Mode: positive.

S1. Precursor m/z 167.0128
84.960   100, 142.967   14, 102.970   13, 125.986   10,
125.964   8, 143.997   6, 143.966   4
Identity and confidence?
Reads as inorganic or metal-containing ion. (p = 0.80). It comes off at 7.1 min.

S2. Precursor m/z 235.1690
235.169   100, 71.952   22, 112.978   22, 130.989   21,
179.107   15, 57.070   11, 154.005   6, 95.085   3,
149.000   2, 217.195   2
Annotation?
Assigned ions: 179.107 C11H15O2+, 95.085 C7H11+, 57.070 C4H9+. Composition C15H23O2+; not identified further. It comes off at 7.1 min.

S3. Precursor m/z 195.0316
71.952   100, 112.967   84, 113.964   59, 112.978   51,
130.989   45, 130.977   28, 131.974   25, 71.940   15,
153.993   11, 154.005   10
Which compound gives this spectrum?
Reads as inorganic or metal-containing ion. (p = 0.80). It comes off at 7.2 min.

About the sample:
MS platform: Q Exactive
Method: LC-MS/MS, Q Exactive, DDA
Run type: blank
Study: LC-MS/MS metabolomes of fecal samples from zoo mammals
